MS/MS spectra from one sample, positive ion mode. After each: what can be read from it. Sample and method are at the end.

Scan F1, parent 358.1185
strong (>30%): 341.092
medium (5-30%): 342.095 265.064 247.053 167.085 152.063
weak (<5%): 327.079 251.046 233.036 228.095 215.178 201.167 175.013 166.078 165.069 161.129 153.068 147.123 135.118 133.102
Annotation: Best ion formula, uncertain: C19H21NO4P+. This ion alone may not settle the call. Retention 374 s.

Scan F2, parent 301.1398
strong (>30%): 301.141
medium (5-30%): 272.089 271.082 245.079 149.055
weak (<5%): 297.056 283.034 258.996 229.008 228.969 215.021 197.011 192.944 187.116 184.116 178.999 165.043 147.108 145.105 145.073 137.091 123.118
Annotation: Best ion formula, uncertain: C16H22NaO4+. A better scan would help confirm this. Retention 380 s.

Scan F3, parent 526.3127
strong (>30%): 341.303 184.075 [C5H15NO4P+]
medium (5-30%): 354.296 342.307 185.078 155.013 125.002 104.110
weak (<5%): 524.368 173.022 [C3H10O6P+] 98.987
Annotation: Tentatively the lipid LPS 18:0 (C24H48NO9P, [M+H]+). Confidence 0.58. Retention 389 s.

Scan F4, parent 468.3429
strong (>30%): 415.302 414.299 [C19H45NO6P+ (loss of C4H6)] 339.266 [C17H40O4P+ (loss of C6H11NO2)] 321.258 [C17H38O3P+ (loss of C6H13NO3)] 215.181 [C16H23+] 201.164 [C15H21+] 189.166 [C14H21+] 158.086
medium (5-30%): 340.268 337.255 255.199 250.138 213.162 204.144 203.172 199.146 187.146 184.075 177.126 175.150 [C13H19+] 173.138 161.132 [C12H17+] 159.116 [C12H15+] 149.137 147.112 143.081 135.114 121.105
Annotation: Tentatively the lipid LPE O-18:0 (C23H50NO6P, [M+H]+). A better scan would help confirm this. Confidence 0.52. Retention 390 s.

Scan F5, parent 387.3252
strong (>30%): 369.309 351.302 327.077 255.211 [C19H27+ (loss of C7H16O2)] 241.194 217.193 215.178 201.161 189.165 [C14H21+ (loss of C12H22O2)] 187.149 [C14H19+] 175.150 [C13H19+] 173.130 163.148 [C12H19+] 161.133 [C12H17+] 159.118 [C12H15+] 149.132 [C11H17+] 147.118 [C11H15+] 145.103 [C11H13+] 135.118 [C10H15+] 133.103 113.098 107.087 [C8H11+] 105.072
medium (5-30%): 229.196 [C17H25+ (loss of C9H18O2)] 203.184 177.165 [C13H21+] 121.102 [C9H13+] 119.087 [C9H11+]
Annotation: Ion C26H43O2+, likely [M+H-2H2O]+ of C26H46O4; structure open. Likely class: Steroids and steroid derivatives. Confidence 0.73. Retention 394 s.
Chance of each structure: CC(O)C(O)CCC(C)C1CCC2C3C(O)CC4CC(O)CCC4(C)C3CCC12C as [M+H-2H2O]+ (in silico), p=0.06 | CC(=O)C(C)CC(C)C1CCC2C3C(O)CC4CC(O)CCC4(C)C3CCC12C as [M+H-H2O]+, p=0.04 | CC(CCC(O)CCO)C1CCC2C3C(O)CC4CC(O)CCC4(C)C3CCC12C as [M+H-2H2O]+ (in silico), p=0.04 | none of these, p=0.86

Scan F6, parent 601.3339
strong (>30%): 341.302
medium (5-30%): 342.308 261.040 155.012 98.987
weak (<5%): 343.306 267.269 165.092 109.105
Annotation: Best ion formula, uncertain: C27H54O12P+. A better scan would help confirm this. Retention 400 s.

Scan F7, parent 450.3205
strong (>30%): 414.299 [C26H40NO3+ (loss of 2 H2O)] 355.261 339.268 [C24H35O+ (loss of C2H9NO4)] 321.255 215.182 [C16H23+] 213.162 201.162 175.150 [C13H19+] 158.083 [C7H12NO3+] 147.119 [C11H15+]
medium (5-30%): 415.306 340.272 322.261 229.159 [C16H21O+] 225.164 [C17H21+] 211.150 [C16H19+] 199.147 191.146 189.167 177.125 163.147 163.114 [C11H15O+] 161.133 [C12H17+] 159.119 149.132 [C11H17+] 145.103 [C11H13+] 135.119 [C10H15+] 133.101 [C10H13+]
Annotation: Likely Glycoursodeoxycholic acid, CC(CCC(=O)NCC(=O)O)C1CCC2C3C(O)CC4CC(O)CCC4(C)C3CCC12C (C26H43NO5, [M+H]+). Likely class: Steroids and steroid derivatives. Confidence 0.82. Retention 403 s.
Chance of each structure for C26H43NO5 [M+H]+: Glycoursodeoxycholic acid, CC(CCC(=O)NCC(=O)O)C1CCC2C3C(O)CC4CC(O)CCC4(C)C3CCC12C, p=0.82 | glycodeoxycholic acid, CC(CCC(=O)NCC(=O)O)C1CCC2C3CCC4CC(O)CCC4(C)C3CC(O)C12C, p=0.03 | none of these, p=0.15

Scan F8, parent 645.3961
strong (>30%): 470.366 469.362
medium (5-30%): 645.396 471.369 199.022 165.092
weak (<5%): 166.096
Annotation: Ion C35H58NaO9+, likely [M+Na]+ of C35H58O9; structure open. Retention 404 s.

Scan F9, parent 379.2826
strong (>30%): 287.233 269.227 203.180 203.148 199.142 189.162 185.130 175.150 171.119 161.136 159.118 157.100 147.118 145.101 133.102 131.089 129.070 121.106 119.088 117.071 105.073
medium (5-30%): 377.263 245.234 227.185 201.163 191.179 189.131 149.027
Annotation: Best ion formula, uncertain: C23H39O4+. A better scan would help confirm this. Retention 413 s.

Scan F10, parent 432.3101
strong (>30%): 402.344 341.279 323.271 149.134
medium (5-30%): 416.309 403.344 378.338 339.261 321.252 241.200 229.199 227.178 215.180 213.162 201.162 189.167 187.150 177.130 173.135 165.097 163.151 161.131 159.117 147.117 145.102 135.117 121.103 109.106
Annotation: Composition C26H42NO4+; not identified further. Retention 415 s.

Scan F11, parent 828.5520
strong (>30%): 184.074 [C5H15NO4P+] 146.982
medium (5-30%): 828.558 [precursor] 771.490 769.484 [C45H70O8P+ (loss of C3H9N)] 648.495 647.498 646.484 645.483 623.500 399.324 357.279 [C24H37O2+]
weak (<5%): 772.503 770.485 625.519 416.310 415.302 358.289 339.272 185.079
Annotation: Ion C48H79NO8P+, likely [M+H]+ of C48H78NO8P; structure open. Likely class: Glycerophospholipids. Confidence 0.74. Retention 416 s.

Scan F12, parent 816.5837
strong (>30%): 184.074
medium (5-30%): 816.584 759.497 758.517 757.511 635.497 633.520 185.078 146.983 [C2H5NaO4P+]
weak (<5%): 673.511 636.501 634.527 611.538
Annotation: Best ion formula, uncertain: C46H84NNaO7P+. Likely class: Glycerophospholipids. Confidence 0.85. Retention 507 s.

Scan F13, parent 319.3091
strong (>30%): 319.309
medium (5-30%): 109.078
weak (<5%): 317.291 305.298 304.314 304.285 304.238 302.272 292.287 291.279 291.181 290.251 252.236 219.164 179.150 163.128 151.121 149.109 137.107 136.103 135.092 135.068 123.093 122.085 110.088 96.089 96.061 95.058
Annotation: Losses from the precursor: C2H4 to 291.279. Retention 524 s.

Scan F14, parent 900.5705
strong (>30%): 833.596 832.583 773.506 649.516 146.984 [C4H4O4P+]
medium (5-30%): 834.572 833.490 832.436 775.512 774.506 773.386 650.525 628.537 627.536 602.513 601.525 600.521 599.505 414.299 341.295 326.063 313.277 [C19H37O3+] 304.082 297.085 290.040 239.240 [C16H31O+] 203.177 184.071
Annotation: Best ion formula, uncertain: C49H84NNaO10P+. This ion alone may not settle the call. Confidence 0.82. Retention 526 s.

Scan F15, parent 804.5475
strong (>30%): 184.074 [C5H15NO4P+] 146.983
medium (5-30%): 649.515 625.512 623.495 621.484 619.470 599.500 185.076
weak (<5%): 782.574 773.515 [C45H74O8P+ (loss of CH5N)] 749.509 747.492 745.472 743.463 723.491
Annotation: Probably PC 38:7, C46H78NO8P, as [M+H]+. Confidence 0.89. Retention 529 s.

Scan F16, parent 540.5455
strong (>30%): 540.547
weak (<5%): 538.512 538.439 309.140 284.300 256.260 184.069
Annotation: Likely inorganic or metal-containing ion. A better scan would help confirm this. Confidence 0.54. Retention 530 s.

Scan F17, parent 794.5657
strong (>30%): 184.074 [C5H15NO4P+]
medium (5-30%): 794.572 782.569 737.507 735.495 [C42H72O8P+ (loss of C3H9N)] 146.984 [C4H4O4P+]
weak (<5%): 783.570 760.590 723.497 653.548 649.515 613.519 611.490 185.074
Annotation: Best ion formula, uncertain: C45H81NO8P+. Retention 537 s.

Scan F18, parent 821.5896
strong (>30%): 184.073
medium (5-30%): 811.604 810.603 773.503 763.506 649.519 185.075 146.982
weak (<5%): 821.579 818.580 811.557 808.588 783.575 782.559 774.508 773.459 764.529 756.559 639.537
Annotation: Best ion formula, uncertain: C47H83NO8P+. Retention 537 s.

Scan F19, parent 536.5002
strong (>30%): 262.253 [C18H32N+]
medium (5-30%): 280.261 263.255 250.249
weak (<5%): 281.268 251.259
Annotation: Tentatively the lipid Cer 34:2;O2 (C34H65NO3, [M+H]+). This ion alone may not settle the call. Confidence 0.51. Retention 540 s.

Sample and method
Source given for the study: animalia
Acquired on: maXis
Preparation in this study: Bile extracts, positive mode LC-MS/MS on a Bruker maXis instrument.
Method: positive mode LC-MS/MS, maXis
Material: bile
Data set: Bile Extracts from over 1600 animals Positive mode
Tags: Bile Acids, Animals, Bile Salts
